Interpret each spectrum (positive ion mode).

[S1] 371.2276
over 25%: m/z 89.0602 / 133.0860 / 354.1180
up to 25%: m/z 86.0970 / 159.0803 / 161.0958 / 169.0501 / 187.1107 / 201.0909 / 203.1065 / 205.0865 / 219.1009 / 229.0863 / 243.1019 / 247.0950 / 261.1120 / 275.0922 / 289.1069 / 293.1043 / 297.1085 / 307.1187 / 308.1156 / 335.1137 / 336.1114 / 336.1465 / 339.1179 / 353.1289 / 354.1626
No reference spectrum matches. Formula: undetermined. Low-mass fragments fit 169.0501 C8H9O4+, 159.0803 C11H11O+, 133.0860 C6H13O3+, 89.0602 C4H9O2+, 86.0970 C5H12N+. tR 217 s.

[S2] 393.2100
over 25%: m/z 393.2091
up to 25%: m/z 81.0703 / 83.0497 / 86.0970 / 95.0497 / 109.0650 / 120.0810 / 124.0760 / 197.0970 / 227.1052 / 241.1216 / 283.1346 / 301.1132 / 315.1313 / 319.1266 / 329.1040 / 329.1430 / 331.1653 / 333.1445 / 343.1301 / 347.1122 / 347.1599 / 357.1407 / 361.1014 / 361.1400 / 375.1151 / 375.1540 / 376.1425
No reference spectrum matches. Formula: undetermined. Low-mass fragments fit 124.0760 C7H10NO+, 120.0810 C8H10N+, 109.0650 C7H9O+, 95.0497 C6H7O+, 86.0970 C5H12N+, 83.0497 C5H7O+, 81.0703 C6H9+. tR 217 s.

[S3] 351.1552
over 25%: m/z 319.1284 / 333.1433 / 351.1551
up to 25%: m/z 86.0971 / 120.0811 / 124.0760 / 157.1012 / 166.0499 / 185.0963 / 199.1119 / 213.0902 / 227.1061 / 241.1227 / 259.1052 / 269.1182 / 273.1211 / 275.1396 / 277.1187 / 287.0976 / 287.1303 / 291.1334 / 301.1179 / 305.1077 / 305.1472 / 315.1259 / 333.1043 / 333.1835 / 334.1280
Tentative composition C17H23N2O6+. This scan alone may not settle the call. tR 220 s.

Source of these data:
Source given for the study: environmental samples
Acquired on: Q Exactive
Preparation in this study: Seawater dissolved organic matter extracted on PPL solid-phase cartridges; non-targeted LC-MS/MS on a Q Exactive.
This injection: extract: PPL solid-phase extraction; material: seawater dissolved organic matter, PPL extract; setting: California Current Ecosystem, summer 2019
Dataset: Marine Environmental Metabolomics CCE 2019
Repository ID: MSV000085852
